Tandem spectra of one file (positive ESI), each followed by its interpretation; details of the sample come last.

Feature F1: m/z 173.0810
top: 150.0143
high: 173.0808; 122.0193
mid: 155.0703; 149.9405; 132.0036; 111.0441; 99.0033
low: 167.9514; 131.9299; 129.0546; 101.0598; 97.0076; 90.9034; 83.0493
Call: Ion formula probably C8H13O4+. Possibly formed in the source. Much of the strong signal is not assigned to this ion. RT = 278 s

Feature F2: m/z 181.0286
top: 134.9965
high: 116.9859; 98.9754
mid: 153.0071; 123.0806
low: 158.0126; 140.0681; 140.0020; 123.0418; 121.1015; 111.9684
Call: Probably not a sample metabolite as such: calcium adduct ion, CaC6H9N2O2+. (p = 0.89). RT = 302 s

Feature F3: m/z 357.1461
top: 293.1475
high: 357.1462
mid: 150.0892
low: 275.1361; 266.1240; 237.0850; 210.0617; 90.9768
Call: Ion formula probably C14H26N2NaO5S+. (p = 0.57). RT = 243 s.
Fragment ions: 357.1462 = precursor | 293.1475 = C13H22N2NaO4+ (loss of CH4OS) | 237.0850 = C9H14N2NaO4+ (loss of C5H12OS) | 150.0892 = C7H13NNaO+

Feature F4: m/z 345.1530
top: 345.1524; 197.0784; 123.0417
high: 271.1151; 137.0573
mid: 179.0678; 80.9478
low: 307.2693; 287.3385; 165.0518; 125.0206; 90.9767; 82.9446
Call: Formula candidates: C14H26NaO8+ (score 0.18, explains 75%). RT = 309 s

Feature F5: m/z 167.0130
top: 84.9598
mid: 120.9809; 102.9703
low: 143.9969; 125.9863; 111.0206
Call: Reads as inorganic or metal-containing ion. (p = 0.80). RT = 280 s

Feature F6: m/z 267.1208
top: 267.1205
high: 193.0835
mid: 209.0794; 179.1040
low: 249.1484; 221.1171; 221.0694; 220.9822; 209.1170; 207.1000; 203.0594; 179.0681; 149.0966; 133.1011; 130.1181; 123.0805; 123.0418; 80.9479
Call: C12H20NaO5+; most likely C12H20O5 as [M+Na]+. No structure assigned. (p = 0.83). RT = 319 s.
Fragment ions: 267.1205 = precursor | 209.1170 = C12H17O3+ (loss of H3NaO2) | 209.0794 = C9H14NaO4+ (loss of C3H6O) | 207.1000 = C10H16NaO3+ (loss of C2H4O2) | 193.0835 = C9H14NaO3+ (loss of C3H6O2) | 179.1040 = C9H16NaO2+ (loss of C3H4O3) | 179.0681 = C8H12NaO3+ (loss of C4H8O2) | 149.0966 = C10H13O+ (loss of C2H7NaO4) | 133.1011 = C10H13+ (loss of C2H7NaO5)

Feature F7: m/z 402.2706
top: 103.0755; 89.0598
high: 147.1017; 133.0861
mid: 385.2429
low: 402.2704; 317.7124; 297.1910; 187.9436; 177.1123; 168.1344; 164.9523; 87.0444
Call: [M+NH4]+ of C17H36O9, probably COCCOCCOCCOCCOCCOCCOCCOCCO. Class: Organooxygen compounds. (p = 0.77). RT = 256 s.
Chance of each structure for C17H36O9 [M+NH4]+: COCCOCCOCCOCCOCCOCCOCCOCCO (77%) | not listed (23%)
Fragment ions: 402.2704 = precursor | 385.2429 = C17H37O9+ (loss of NH3) | 177.1123 = C8H17O4+ | 147.1017 = C7H15O3+ (piece *CCOCCOCCOC) | 133.0861 = C6H13O3+ | 103.0755 = C5H11O2+ (piece *CCOCCOC) | 89.0598 = C4H9O2+

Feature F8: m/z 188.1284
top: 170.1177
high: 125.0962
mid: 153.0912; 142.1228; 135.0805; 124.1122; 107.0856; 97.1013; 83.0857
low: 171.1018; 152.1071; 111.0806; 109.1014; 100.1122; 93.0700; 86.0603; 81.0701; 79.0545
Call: Tentatively 9-amino-9-oxononanoic acid, NC(=O)CCCCCCCC(=O)O (C9H17NO3, [M+H]+). (p = 0.53). RT = 245 s.
Chance of each structure for C9H17NO3 [M+H]+: 9-amino-9-oxononanoic acid, NC(=O)CCCCCCCC(=O)O (53%) | 8-amino-7-oxononanoic acid, CC(N)C(=O)CCCCCC(=O)O (7%) | 8-amino-2-methyl-8-oxooctanoic acid, CC(CCCCCC(N)=O)C(=O)O (5%) | not listed (35%)
Fragment ions: 171.1018 = C9H15O3+ (loss of NH3) | 170.1177 = C9H16NO2+ (loss of H2O) | 153.0912 = C9H13O2+ (loss of H2O + NH3) | 152.1071 = C9H14NO+ (loss of 2 H2O) | 142.1228 = C8H16NO+ (loss of CH2O2) | 135.0805 = C9H11O+ (loss of 2 H2O + NH3) | 125.0962 = C8H13O+ (loss of CH5NO2) | 124.1122 = C8H14N+ (loss of CH2O2 + H2O) | 111.0806 = C7H11O+ (loss of C2H7NO2) | 107.0856 = C8H11+ (loss of CH7NO3) | 97.1013 = C7H13+ (loss of C2H5NO3) | 93.0700 = C7H9+ (loss of C2H9NO3) | 83.0857 = C6H11+ (loss of C3H7NO3) | 79.0545 = C6H7+ (loss of C3H11NO3)

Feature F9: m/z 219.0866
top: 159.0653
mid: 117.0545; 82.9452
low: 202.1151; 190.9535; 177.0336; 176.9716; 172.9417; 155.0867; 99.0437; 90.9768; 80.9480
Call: [M+H]+ of C9H14O6, probably triacetin, CC(=O)OCC(COC(C)=O)OC(C)=O. (p = 0.71). RT = 302 s.
Chance of each structure for C9H14O6 [M+H]+: triacetin, CC(=O)OCC(COC(C)=O)OC(C)=O (71%) | 2,2-diacetyloxypropyl acetate, CC(=O)OCC(C)(OC(C)=O)OC(C)=O (7%) | 1,1-diacetyloxypropan-2-yl acetate, CC(=O)OC(C)C(OC(C)=O)OC(C)=O (7%) | [2-acetyloxy-2-(2-oxopropoxy)ethyl] acetate, CC(=O)COC(COC(C)=O)OC(C)=O (3%) | not listed (12%)
Fragment ions: 159.0653 = C7H11O4+ (loss of C2H4O2) | 117.0545 = C5H9O3+ (loss of C4H6O3)

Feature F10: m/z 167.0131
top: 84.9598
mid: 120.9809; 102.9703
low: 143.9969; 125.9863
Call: Reads as inorganic or metal-containing ion. (p = 0.80). RT = 307 s

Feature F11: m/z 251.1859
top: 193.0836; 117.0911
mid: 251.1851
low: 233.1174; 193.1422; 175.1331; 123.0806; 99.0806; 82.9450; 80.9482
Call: C12H27O5+; most likely C12H26O5 as [M+H]+. No structure assigned. RT = 274 s

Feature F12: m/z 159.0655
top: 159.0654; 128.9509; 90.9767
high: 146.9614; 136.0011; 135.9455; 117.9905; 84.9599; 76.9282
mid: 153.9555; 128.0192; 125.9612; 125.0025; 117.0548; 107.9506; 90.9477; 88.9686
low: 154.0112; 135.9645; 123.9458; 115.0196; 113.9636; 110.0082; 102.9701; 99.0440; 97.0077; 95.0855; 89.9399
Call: Ion formula probably C7H11O4+. This scan alone may not settle the call. Much of the strong signal is not assigned to this ion. RT = 305 s

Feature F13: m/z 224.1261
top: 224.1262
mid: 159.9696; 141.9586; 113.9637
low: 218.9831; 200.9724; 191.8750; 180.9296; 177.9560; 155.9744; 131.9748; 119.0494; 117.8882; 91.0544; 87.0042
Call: Reads as inorganic or metal-containing ion. (p = 0.80). RT = 298 s

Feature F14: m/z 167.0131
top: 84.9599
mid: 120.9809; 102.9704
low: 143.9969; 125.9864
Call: Reads as inorganic or metal-containing ion. (p = 0.80). RT = 259 s

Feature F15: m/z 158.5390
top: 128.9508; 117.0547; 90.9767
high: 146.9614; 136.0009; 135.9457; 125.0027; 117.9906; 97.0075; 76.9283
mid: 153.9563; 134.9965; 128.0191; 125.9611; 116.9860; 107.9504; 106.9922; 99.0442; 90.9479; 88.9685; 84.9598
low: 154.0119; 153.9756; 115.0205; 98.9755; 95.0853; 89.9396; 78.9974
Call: Reads as inorganic or metal-containing ion. (p = 0.80). RT = 303 s

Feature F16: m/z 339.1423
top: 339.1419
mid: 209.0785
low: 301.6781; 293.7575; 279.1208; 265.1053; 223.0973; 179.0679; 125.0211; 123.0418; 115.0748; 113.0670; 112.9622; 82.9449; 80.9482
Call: C15H24NaO7+; most likely C15H24O7 as [M+Na]+. No structure assigned. This scan alone may not settle the call. (p = 0.88). RT = 314 s.
Fragment ions: 339.1419 = precursor | 279.1208 = C13H20NaO5+ (loss of C2H4O2) | 265.1053 = C12H18NaO5+ (loss of C3H6O2) | 223.0973 = C12H15O4+ (loss of C3H9NaO3) | 209.0785 = C9H14NaO4+ (loss of C6H10O3) | 179.0679 = C8H12NaO3+ (loss of C7H12O4) | 125.0211 = C4H6NaO3+ | 115.0748 = C6H11O2+

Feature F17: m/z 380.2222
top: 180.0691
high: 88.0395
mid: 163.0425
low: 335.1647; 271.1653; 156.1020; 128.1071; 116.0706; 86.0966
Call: Formula candidates: C16H34N3O5S+ (score 0.68, explains 97%). The first would be C16H33N3O5S as [M+H]+. If C16H34N3O5S+: peaks explained: 335.1647 C14H27N2O5S+, 271.1653 C13H23N2O4+, 180.0691 C6H14NO3S+, 163.0425 C6H11O3S+, 128.1071 C7H14NO+, 116.0706 C5H10NO2+, 88.0395 C3H6NO2+, 86.0966 C5H12N+. RT = 247 s

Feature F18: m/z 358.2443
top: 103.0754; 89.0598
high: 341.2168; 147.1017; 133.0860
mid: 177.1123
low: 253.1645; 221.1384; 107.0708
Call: [M+NH4]+ of C15H32O8, probably COCCOCCOCCOCCOCCOCCOCCO. Class: Organooxygen compounds. (p = 0.76). RT = 239 s.
Chance of each structure for C15H32O8 [M+NH4]+: COCCOCCOCCOCCOCCOCCOCCO (76%) | not listed (24%)
Fragment ions: 341.2168 = C15H33O8+ (loss of NH3) | 177.1123 = C8H17O4+ (loss of C7H19NO4) | 147.1017 = C7H15O3+ (piece *CCOCCOCCOC) | 133.0860 = C6H13O3+ | 103.0754 = C5H11O2+ (piece *CCOCCOC) | 89.0598 = C4H9O2+

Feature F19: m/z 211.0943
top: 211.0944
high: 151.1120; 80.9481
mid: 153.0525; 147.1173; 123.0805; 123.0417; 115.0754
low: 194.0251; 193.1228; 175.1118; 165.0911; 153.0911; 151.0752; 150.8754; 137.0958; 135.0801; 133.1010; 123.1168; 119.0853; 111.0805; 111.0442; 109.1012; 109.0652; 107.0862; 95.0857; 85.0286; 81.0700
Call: Ion formula probably C9H16NaO4+. RT = 320 s

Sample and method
Source given for the study: Coral
Instrument: Q Exactive
Data set: Coral Organelles
